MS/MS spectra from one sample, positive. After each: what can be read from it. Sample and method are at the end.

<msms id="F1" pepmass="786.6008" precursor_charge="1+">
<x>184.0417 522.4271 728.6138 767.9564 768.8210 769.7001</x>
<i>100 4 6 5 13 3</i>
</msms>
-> Tentative composition C44H85NO8P+. This scan alone may not settle the call. Much of the strong signal is not assigned to this ion. RT 4515 s.

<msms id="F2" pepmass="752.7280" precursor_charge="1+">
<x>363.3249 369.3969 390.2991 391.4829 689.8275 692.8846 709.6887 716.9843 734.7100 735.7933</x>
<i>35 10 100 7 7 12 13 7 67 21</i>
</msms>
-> Tentative composition C51H94NO2+. RT 4498 s.

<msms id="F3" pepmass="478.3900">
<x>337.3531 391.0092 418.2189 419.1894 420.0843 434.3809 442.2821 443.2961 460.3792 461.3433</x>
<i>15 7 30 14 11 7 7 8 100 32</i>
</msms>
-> Tentative composition C29H52NO4+. RT 4500 s.

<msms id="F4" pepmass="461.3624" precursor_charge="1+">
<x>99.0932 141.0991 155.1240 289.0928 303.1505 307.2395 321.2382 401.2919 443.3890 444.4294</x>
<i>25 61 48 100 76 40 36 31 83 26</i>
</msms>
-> The ion is C29H49O4+. This scan alone may not settle the call. Much of the strong signal is not assigned to this ion. RT 4509 s.

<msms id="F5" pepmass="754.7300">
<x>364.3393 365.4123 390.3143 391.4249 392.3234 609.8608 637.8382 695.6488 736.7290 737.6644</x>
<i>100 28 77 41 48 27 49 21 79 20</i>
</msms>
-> Tentative composition C47H96NO5+. RT 4505 s.

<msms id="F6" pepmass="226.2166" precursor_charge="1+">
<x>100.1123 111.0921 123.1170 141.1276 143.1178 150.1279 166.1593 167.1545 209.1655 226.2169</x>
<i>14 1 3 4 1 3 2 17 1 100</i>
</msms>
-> Tentative composition C14H28NO+. The call may need more than this one scan. RT 4518 s.
Peaks:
226.2169 = C14H28NO+ (precursor)
166.1593 = C11H20N+ (C3H8O lost)
141.1276 = C9H17O+ (C5H11N lost)
123.1170 = C9H15+
100.1123 = C6H14N+

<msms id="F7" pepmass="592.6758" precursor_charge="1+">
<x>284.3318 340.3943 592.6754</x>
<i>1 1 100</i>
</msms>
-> The ion is C41H86N+. This scan alone may not settle the call. RT 4495 s.
Ranked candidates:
butyl-methyl-dioctadecylazanium, CCCCCCCCCCCCCCCCCC[N+](C)(CCCC)CCCCCCCCCCCCCCCCCC as [M]+ 0.12
N-methyl-N-octadecyldocosan-1-amine, CCCCCCCCCCCCCCCCCCCCCCN(C)CCCCCCCCCCCCCCCCCC as [M+H]+ 0.05
N-methyl-N-octadecyl-4-octyltetradecan-1-amine, CCCCCCCCCCCCCCCCCCN(C)CCCC(CCCCCCCC)CCCCCCCCCC as [M+H]+ 0.04
none of these 0.79
Peaks:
592.6754 = C41H86N+ (precursor)
340.3943 = C23H50N+
284.3318 = C19H42N+

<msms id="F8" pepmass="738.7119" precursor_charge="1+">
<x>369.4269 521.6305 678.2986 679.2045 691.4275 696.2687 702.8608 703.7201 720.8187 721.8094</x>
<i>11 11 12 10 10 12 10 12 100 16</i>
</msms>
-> Tentative composition C50H92NO2+. RT 4482 s.

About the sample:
Source: Homo sapiens
Instrument: LTQ Orbitrap Velos
Sample metadata: time: 36 h; method: lipidomics, positive mode, LC-MS/MS, LTQ Orbitrap Velos; material: primary human airway epithelial cells; extract: MPLEx chloroform/methanol, lipid phase; treatment: icMERS-CoV infection
Title: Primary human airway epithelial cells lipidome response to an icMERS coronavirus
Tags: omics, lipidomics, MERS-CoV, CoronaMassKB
